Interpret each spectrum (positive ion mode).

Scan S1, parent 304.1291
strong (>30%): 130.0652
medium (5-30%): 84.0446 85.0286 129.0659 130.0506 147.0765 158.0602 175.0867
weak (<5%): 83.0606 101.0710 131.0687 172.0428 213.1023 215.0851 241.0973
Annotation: [M+H]+ of C15H17N3O4, probably indol-3-ylacetylglutamine, NC(=O)CCC(NC(=O)Cc1c[nH]c2ccccc12)C(=O)O. Class: Carboxylic acids and derivatives. RT = 1.9 min.
Ranked candidates for C15H17N3O4 [M+H]+: indol-3-ylacetylglutamine, NC(=O)CCC(NC(=O)Cc1c[nH]c2ccccc12)C(=O)O: 0.72 | other: 0.28

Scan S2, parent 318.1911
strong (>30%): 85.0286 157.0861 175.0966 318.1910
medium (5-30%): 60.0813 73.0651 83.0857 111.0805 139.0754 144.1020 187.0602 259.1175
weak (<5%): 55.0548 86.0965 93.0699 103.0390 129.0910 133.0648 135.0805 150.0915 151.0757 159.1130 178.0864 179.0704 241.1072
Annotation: Precursor loses C3H9N to 259.1175. Peaks explained: 175.0966 C8H15O4+, 157.0861 C8H13O3+, 85.0286 C4H5O2+. A weak lead: CAR 8:1;O2, C15H27NO6, [M+H]+. RT = 1.9 min

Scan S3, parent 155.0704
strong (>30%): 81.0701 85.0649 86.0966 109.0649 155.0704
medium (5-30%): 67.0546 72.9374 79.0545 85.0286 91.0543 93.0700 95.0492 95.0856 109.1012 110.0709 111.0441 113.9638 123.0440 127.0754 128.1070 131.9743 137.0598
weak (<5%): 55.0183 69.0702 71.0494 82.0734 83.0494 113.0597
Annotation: Precursor loses CO to 127.0754, CH2O2 to 109.0649, C2H4O2 to 95.0492, C2H2O3 to 81.0701. By mass alone: 91.0543 C7H7+, 85.0649 C5H9O+, 81.0701 C6H9+, 79.0545 C6H7+, 67.0546 C5H7+. RT = 1.9 min

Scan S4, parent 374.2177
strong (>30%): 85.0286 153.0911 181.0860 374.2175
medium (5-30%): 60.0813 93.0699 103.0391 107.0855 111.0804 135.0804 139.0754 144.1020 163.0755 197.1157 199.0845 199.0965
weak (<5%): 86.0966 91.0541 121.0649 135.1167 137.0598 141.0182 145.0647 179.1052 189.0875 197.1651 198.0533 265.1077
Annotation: Best ion formula, uncertain: C18H32NO7+. This scan alone may not settle the call. RT = 1.9 min

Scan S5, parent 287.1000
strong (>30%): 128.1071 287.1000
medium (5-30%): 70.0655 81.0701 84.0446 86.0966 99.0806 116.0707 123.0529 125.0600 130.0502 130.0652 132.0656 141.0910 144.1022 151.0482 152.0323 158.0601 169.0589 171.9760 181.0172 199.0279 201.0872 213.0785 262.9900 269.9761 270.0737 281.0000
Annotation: Precursor loses NH3 to 270.0737. Main product ions: 128.1071 C7H14NO+, 86.0966 C5H12N+. [M+Na]+ of C13H16N2O4; a weak lead is Phenylacetylglutamine, NC(=O)CCC(NC(=O)Cc1ccccc1)C(=O)O or something close to it. RT = 1.9 min.
Ranked candidates for C13H16N2O4 [M+Na]+: Phenylacetylglutamine, NC(=O)CCC(NC(=O)Cc1ccccc1)C(=O)O: 0.25 | other: 0.75

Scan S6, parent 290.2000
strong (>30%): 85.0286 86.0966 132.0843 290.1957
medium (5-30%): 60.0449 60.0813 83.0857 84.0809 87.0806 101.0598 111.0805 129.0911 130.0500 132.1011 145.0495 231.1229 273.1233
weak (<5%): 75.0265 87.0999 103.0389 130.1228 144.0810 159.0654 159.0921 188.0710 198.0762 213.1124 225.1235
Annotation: By mass alone: 86.0966 C5H12N+, 85.0286 C4H5O2+, 84.0809 C5H10N+, 60.0813 C3H10N+, 60.0449 C2H6NO+. Commonly read as 86.0966 (leucine or isoleucine immonium), 85.0286 (the acylcarnitine marker), 84.0809 (lysine or pipecolate immonium), though other structures fit. RT = 1.9 min

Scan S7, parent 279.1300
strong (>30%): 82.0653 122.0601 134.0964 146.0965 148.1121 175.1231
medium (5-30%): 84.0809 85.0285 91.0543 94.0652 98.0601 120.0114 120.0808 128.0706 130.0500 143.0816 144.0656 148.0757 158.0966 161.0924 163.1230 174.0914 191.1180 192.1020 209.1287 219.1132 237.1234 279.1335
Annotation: By mass alone: 148.1121 C10H14N+, 134.0964 C9H12N+, 85.0285 C4H5O2+, 84.0809 C5H10N+, 82.0653 C5H8N+. Commonly read as 84.0809 (lysine or pipecolate immonium), though other structures fit. RT = 1.9 min

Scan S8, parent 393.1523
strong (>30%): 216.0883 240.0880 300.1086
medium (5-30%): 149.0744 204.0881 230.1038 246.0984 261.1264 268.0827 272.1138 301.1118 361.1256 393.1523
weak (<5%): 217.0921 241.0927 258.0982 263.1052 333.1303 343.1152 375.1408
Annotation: Assigned ions: 361.1256 C15H17N6O5+, 300.1086 C14H14N5O3+, 216.0883 C10H10N5O+, 204.0881 C9H10N5O+. Tentatively COC(=O)NC(C(=O)OC)C(O)Cc1c(C)nc2n(C)c3nc[nH]c3c(=O)n12 (C16H20N6O6, [M+H]+). Class: Carboxylic acids and derivatives. RT = 1.9 min.
Ranked candidates for C16H20N6O6 [M+H]+: COC(=O)NC(C(=O)OC)C(O)Cc1c(C)nc2n(C)c3nc[nH]c3c(=O)n12: 0.67 | COC(=O)NC(CC(O)c1c(C)nc2n(C)c3nc[nH]c3c(=O)n12)C(=O)OC (in silico): 0.03 | other: 0.30

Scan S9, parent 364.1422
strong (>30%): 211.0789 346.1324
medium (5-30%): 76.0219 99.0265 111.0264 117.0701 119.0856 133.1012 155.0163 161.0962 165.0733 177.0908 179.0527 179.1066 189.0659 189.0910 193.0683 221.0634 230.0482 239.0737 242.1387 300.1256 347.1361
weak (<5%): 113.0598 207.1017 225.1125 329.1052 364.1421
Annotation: Precursor loses H2O to 346.1324. Best ion formula, uncertain: C15H26NO7S+. Another ion of the same compound would help confirm this. RT = 2.0 min

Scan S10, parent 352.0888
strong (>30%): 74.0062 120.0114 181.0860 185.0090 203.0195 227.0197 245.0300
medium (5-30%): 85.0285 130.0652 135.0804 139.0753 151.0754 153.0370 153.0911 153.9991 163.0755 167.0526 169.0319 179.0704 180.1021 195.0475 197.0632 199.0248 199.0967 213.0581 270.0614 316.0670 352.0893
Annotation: Precursor loses 2 H2O to 316.0670. Ranked ion formulas (unconfirmed): C13H22NO6S2+, score 0.77. If right, neutral C13H21NO6S2, [M+H]+. Under C13H22NO6S2+: fragment formulas: 245.0300 C10H13O3S2+, 227.0197 C10H11O2S2+, 203.0195 C8H11O2S2+, 120.0114 C3H6NO2S+. RT = 2.0 min

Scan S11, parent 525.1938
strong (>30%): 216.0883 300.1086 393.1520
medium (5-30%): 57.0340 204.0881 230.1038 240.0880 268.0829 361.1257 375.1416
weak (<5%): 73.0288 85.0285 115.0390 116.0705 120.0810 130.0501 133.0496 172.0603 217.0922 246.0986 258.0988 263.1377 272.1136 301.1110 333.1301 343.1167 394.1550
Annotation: Precursor loses C5H8O4 to 393.1520. Peaks explained: 216.0883 C10H10N5O+, 204.0881 C9H10N5O+, 85.0285 C4H5O2+, 57.0340 C3H5O+. Tentatively COC(=O)NC(C(=O)OC)C(O)Cc1c(C)nc2n(C)c3c(ncn3C3OC(CO)C(O)C3O)c(=O)n12 (C21H28N6O10, [M+H]+). Class: Purine nucleosides. RT = 2.0 min.
Ranked candidates for C21H28N6O10 [M+H]+: COC(=O)NC(C(=O)OC)C(O)Cc1c(C)nc2n(C)c3c(ncn3C3OC(CO)C(O)C3O)c(=O)n12: 0.59 | other: 0.41

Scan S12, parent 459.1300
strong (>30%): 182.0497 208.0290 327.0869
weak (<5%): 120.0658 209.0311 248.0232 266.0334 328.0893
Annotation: Precursor loses C5H8O4 to 327.0869. Main product ions: 208.0290 C7H6N5OS+, 182.0497 C6H8N5S+. [M+H]+ of C16H22N6O8S, probably CSc1nc(NC(=O)NC(C(=O)O)C(C)O)c2ncn(C3OC(CO)C(O)C3O)c2n1. Class: Purine nucleosides. RT = 2.0 min.
Ranked candidates for C16H22N6O8S [M+H]+: CSc1nc(NC(=O)NC(C(=O)O)C(C)O)c2ncn(C3OC(CO)C(O)C3O)c2n1: 0.74 | other: 0.26

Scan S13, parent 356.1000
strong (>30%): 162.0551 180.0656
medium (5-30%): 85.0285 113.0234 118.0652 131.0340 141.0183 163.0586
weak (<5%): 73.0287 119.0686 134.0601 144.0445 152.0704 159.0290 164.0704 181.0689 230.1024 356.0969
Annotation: Fragments: 180.0656 C9H10NO3+, 162.0551 C9H8NO2+, 141.0183 C6H5O4+, 118.0652 C8H8N+. Ion C15H18NO9+, likely [M+H]+ of C15H17NO9; structure open. Class: Organooxygen compounds. RT = 2.0 min

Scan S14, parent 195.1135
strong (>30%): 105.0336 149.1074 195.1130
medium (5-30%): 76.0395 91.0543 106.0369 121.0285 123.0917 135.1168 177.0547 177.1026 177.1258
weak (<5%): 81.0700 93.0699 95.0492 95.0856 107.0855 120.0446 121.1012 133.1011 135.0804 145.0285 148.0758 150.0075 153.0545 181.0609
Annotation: Precursor loses H2O to 177.1026, CH2O2 to 149.1074. Fragment formulas: 149.1074 C9H13N2+, 105.0336 C7H5O+. Ion C10H15N2O2+, likely [M+H]+ of C10H14N2O2; structure open. RT = 2.0 min

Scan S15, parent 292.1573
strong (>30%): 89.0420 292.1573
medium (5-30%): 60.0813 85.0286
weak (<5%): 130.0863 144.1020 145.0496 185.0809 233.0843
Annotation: Best ion formula, uncertain: C13H26NO4S+. This scan alone may not settle the call. RT = 2.0 min

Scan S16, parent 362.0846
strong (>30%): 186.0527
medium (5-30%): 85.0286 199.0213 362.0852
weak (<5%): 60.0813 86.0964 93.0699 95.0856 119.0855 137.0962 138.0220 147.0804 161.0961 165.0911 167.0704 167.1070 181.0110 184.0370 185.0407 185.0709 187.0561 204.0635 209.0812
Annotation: Precursor loses C6H8O6 to 186.0527. Fragment formulas: 186.0527 C9H9NNaO2+, 85.0286 C4H5O2+. Ion C15H17NNaO8+, likely [M+Na]+ of C15H17NO8; structure open. Class: Organooxygen compounds. RT = 2.0 min

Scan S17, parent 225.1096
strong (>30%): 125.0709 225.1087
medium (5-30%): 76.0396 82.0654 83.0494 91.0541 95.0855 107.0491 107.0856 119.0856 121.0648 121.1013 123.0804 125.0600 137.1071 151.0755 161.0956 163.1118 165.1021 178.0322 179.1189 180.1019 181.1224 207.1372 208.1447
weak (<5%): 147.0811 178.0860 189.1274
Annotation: Composition C10H18NaO4+; not identified further. Another ion of the same compound would help confirm this. RT = 2.0 min

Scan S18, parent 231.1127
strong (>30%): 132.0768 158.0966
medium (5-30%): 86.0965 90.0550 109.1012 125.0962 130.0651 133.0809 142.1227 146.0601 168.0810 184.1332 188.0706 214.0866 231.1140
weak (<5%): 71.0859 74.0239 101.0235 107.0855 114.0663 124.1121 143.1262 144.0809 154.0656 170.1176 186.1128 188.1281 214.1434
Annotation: Precursor loses NH3 to 214.0866. Assigned ions: 188.0706 C11H10NO2+, 158.0966 C11H12N+, 90.0550 C3H8NO2+. Composition C13H15N2O2+; not identified further. RT = 2.0 min

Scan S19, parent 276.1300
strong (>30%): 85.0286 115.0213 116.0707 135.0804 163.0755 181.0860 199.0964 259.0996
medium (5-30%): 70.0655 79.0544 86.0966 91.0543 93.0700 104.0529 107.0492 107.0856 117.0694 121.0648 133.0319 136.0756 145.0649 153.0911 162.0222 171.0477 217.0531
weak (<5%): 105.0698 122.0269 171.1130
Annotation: By mass alone: 117.0694 C9H9+, 116.0707 C5H10NO2+, 93.0700 C7H9+, 91.0543 C7H7+, 70.0655 C4H8N+. Commonly read as 91.0543 (benzyl or tropylium), 70.0655 (proline immonium), though other structures fit. RT = 2.1 min

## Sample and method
Organism: Homo sapiens
Mass spectrometer: Q Exactive
Extract: methanol
Method: C18 positive ESI, Q Exactive
Clinical group: healthy
Material: urine
Title: Amerindians UrbanizationGradient
